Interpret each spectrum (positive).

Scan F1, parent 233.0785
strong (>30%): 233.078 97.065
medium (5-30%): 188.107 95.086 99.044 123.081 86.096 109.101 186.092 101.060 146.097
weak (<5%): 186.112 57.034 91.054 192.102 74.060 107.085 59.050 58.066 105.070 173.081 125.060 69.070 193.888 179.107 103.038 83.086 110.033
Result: Small ions: 99.044 C5H7O2+, 97.065 C6H9O+, 95.086 C7H11+. Elutes at 3.2 min.

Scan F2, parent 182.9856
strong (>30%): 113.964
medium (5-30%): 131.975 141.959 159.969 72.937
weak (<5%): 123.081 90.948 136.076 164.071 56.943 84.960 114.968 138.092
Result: Likely inorganic or metal-containing ion. (p = 0.80). Elutes at 3.0 min.

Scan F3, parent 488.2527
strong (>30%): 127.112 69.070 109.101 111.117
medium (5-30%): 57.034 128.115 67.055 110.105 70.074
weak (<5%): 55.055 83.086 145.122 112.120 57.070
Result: Ion formula probably C20H42NO10S+. Another ion of the same compound would help confirm this. (p = 0.72). Elutes at 3.2 min.

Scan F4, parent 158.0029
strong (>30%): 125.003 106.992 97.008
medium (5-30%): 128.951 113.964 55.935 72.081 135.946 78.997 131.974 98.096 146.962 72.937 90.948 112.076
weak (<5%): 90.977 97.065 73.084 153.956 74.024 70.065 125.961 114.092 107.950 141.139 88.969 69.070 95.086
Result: Unknown. Elutes at 3.2 min.

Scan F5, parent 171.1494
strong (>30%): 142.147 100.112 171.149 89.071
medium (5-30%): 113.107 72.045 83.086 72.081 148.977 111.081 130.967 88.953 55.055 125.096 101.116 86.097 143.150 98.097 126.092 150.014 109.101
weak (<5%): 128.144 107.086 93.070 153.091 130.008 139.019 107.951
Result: Likely formula C9H18N2O ([M+H]+, ion C9H19N2O+). (p = 0.82). Elutes at 3.1 min.

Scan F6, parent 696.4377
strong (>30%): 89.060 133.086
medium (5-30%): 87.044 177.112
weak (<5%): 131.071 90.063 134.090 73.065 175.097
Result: Likely HO-PEG15-OH, OCCOCCOCCOCCOCCOCCOCCOCCOCCOCCOCCOCCOCCOCCOCCO (C30H62O16, [M+NH4]+). (p = 0.89). Elutes at 2.9 min.
Candidates for C30H62O16 [M+NH4]+, with the chance of each: HO-PEG15-OH, OCCOCCOCCOCCOCCOCCOCCOCCOCCOCCOCCOCCOCCOCCOCCO, p=0.89 | none of these, p=0.11

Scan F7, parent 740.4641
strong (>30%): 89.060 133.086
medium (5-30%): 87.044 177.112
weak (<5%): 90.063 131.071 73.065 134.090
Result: Peaks explained: 177.112 C8H17O4+, 133.086 C6H13O3+, 89.060 C4H9O2+, 87.044 C4H7O2+. Likely HO-PEG16-OH, OCCOCCOCCOCCOCCOCCOCCOCCOCCOCCOCCOCCOCCOCCOCCOCCO (C32H66O17, [M+NH4]+). (p = 0.84). Elutes at 2.9 min.
Candidates for C32H66O17 [M+NH4]+, with the chance of each: HO-PEG16-OH, OCCOCCOCCOCCOCCOCCOCCOCCOCCOCCOCCOCCOCCOCCOCCOCCO, p=0.84 | none of these, p=0.16

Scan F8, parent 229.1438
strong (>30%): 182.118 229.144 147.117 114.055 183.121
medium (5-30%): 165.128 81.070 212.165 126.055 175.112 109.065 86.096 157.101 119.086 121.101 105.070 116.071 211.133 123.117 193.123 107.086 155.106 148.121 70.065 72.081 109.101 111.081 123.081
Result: Losses from the precursor: H2O to 211.133, 2 H2O to 193.123, 3 H2O to 175.112, CH2O2 + H2O to 165.128. Small ions: 165.128 C11H17O+, 109.065 C7H9O+, 81.070 C6H9+. Elutes at 3.1 min.

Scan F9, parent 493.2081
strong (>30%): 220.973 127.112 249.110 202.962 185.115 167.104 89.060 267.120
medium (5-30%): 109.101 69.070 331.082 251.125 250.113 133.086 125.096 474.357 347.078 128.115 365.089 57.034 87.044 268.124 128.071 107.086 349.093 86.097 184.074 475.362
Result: Likely formula C20H38O10S ([M+Na]+, ion C20H38NaO10S+). (p = 0.71). Elutes at 3.2 min.

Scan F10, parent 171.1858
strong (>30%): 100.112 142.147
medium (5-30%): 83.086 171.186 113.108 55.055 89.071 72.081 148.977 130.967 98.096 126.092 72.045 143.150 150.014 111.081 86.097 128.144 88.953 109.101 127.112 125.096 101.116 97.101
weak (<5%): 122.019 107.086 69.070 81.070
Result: Likely formula C10H22N2 ([M+H]+, ion C10H23N2+). (p = 0.87). Elutes at 3.0 min.
Candidates for C10H22N2 [M+H]+, with the chance of each: N,N,N',N'-tetraethylethene-1,2-diamine, CCN(C=CN(CC)CC)CC, p=0.15 | none of these, p=0.85

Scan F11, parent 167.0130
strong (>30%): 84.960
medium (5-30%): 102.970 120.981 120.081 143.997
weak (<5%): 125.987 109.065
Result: Likely inorganic or metal-containing ion. (p = 0.80). Elutes at 3.0 min.

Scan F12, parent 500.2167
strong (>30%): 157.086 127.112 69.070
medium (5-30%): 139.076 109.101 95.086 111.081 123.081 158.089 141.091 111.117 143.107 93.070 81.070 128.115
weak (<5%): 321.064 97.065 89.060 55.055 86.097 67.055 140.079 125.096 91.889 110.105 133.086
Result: Small ions: 157.086 C8H13O3+, 127.112 C8H15O+, 69.070 C5H9+. Tentative formulas, best first: C20H38NO11S+ (score 0.19, explains 89%). Elutes at 3.1 min.

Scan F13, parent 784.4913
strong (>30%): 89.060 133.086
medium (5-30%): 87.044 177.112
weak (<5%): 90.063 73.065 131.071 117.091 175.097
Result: Likely HO-PEG17-OH, OCCOCCOCCOCCOCCOCCOCCOCCOCCOCCOCCOCCOCCOCCOCCOCCOCCO (C34H70O18, [M+NH4]+). (p = 0.87). Elutes at 3.0 min.
Candidates for C34H70O18 [M+NH4]+, with the chance of each: HO-PEG17-OH, OCCOCCOCCOCCOCCOCCOCCOCCOCCOCCOCCOCCOCCOCCOCCOCCOCCO, p=0.87 | none of these, p=0.13

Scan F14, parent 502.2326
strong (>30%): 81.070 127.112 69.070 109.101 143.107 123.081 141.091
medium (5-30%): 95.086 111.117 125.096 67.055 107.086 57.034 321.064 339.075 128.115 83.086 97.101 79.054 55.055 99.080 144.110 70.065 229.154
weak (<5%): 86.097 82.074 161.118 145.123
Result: Likely formula C21H35N5O7S ([M+H]+, ion C21H36N5O7S+). A better scan would help confirm this. (p = 0.84). Elutes at 3.0 min.

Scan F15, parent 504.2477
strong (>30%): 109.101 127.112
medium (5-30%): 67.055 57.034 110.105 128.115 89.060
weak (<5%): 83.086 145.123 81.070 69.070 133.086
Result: Small ions: 127.112 C8H15O+, 109.101 C8H13+, 67.055 C5H7+. Tentative formulas, best first: C20H42NO11S+ (score 0.15, explains 86%). Elutes at 2.9 min.

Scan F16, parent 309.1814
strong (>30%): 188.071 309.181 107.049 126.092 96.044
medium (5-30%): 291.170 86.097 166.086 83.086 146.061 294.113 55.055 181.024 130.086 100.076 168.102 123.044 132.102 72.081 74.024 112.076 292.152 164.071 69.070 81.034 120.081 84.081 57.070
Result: Losses from the precursor: H2O to 291.170. Composition C16H25N2O4+; not identified further. A better scan would help confirm this. (p = 0.94). Elutes at 2.9 min.

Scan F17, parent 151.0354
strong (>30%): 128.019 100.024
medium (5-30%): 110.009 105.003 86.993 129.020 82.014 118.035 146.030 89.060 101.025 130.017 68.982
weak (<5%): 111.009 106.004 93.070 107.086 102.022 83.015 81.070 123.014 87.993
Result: Probably not a sample metabolite as such: magnesium adduct ion, MgC5H7N2O2+. (p = 0.79). Elutes at 3.1 min.

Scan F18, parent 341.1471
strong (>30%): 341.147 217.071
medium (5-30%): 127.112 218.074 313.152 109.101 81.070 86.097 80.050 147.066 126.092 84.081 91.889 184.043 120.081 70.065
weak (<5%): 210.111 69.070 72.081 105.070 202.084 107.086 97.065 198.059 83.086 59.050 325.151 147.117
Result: Losses from the precursor: CO to 313.152. Ion formula probably C17H22N2NaO4+. (p = 0.53). Elutes at 3.2 min.

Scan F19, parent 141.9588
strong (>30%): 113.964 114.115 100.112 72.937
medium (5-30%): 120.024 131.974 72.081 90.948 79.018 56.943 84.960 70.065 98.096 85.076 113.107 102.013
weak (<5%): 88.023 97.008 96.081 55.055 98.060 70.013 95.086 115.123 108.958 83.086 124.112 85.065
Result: Likely inorganic or metal-containing ion. (p = 0.80). Elutes at 3.2 min.
